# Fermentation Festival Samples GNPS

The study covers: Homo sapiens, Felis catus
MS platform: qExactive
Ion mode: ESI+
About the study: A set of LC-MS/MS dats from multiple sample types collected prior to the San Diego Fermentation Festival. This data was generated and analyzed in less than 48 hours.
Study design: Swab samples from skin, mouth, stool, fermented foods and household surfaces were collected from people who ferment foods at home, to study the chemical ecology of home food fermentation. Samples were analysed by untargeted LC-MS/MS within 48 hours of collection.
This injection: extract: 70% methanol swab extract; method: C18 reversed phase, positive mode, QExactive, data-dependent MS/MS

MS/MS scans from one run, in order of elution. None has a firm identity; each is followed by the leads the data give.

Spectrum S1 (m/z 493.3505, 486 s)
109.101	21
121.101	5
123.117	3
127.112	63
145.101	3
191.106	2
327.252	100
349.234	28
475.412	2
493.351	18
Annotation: Low-mass fragments fit 127.112 C8H15O+, 109.101 C8H13+.

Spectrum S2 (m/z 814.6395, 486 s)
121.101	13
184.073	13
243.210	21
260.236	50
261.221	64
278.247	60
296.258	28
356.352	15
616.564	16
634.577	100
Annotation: No confident match or formula.

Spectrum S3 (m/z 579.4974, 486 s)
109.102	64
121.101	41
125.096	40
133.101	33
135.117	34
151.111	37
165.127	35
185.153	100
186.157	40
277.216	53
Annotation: Low-mass fragments fit 135.117 C10H15+, 133.101 C10H13+, 125.096 C8H13O+, 109.102 C8H13+.

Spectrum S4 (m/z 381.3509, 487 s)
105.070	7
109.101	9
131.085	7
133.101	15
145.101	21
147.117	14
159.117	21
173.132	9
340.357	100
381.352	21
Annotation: Low-mass fragments fit 173.132 C13H17+, 159.117 C12H15+, 147.117 C11H15+, 145.101 C11H13+, 133.101 C10H13+, 131.085 C10H11+, 109.101 C8H13+, 105.070 C8H9+.

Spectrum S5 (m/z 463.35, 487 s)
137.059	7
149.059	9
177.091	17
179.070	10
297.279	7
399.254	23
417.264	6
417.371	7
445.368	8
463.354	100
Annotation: Unassigned.

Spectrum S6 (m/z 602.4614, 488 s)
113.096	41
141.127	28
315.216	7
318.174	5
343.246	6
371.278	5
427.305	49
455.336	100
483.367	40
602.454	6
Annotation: Low-mass fragments fit 141.127 C9H17O+, 113.096 C7H13O+.

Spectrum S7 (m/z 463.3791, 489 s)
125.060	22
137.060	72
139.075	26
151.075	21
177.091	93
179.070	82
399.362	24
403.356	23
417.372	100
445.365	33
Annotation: Low-mass fragments fit 125.060 C7H9O2+.

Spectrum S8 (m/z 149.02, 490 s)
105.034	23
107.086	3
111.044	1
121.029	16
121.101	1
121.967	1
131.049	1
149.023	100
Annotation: Unknown.

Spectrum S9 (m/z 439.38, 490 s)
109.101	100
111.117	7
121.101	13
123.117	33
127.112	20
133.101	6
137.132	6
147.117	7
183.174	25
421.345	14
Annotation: Low-mass fragments fit 147.117 C11H15+, 137.132 C10H17+, 133.101 C10H13+, 127.112 C8H15O+, 123.117 C9H15+, 111.117 C8H15+, 109.101 C8H13+.

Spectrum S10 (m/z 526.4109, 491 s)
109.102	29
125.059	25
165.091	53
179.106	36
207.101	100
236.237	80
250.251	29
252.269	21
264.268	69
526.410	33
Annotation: Low-mass fragments fit 125.059 C7H9O2+, 109.102 C8H13+.

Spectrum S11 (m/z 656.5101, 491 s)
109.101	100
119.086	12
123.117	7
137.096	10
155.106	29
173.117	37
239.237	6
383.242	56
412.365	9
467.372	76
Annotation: Low-mass fragments fit 173.117 C9H17O3+, 155.106 C9H15O2+, 137.096 C9H13O+, 123.117 C9H15+, 119.086 C9H11+, 109.101 C8H13+.

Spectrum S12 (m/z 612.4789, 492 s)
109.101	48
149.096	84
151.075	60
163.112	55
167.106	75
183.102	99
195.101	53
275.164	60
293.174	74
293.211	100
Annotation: Low-mass fragments fit 163.112 C11H15O+, 149.096 C10H13O+, 109.101 C8H13+.

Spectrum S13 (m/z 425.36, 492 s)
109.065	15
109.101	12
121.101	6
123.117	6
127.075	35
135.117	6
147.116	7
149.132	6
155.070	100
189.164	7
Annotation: Low-mass fragments fit 155.070 C8H11O3+, 149.132 C11H17+, 147.116 C11H15+, 135.117 C10H15+, 127.075 C7H11O2+, 123.117 C9H15+, 109.101 C8H13+, 109.065 C7H9O+.

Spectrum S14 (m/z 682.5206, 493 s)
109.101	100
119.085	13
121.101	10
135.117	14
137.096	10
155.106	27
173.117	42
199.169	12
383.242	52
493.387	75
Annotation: Low-mass fragments fit 173.117 C9H17O3+, 155.106 C9H15O2+, 137.096 C9H13O+, 135.117 C10H15+, 119.085 C9H11+, 109.101 C8H13+.

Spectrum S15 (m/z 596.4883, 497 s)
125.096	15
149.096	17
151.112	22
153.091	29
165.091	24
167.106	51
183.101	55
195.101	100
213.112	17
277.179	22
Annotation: Low-mass fragments fit 151.112 C10H15O+, 149.096 C10H13O+, 125.096 C8H13O+.
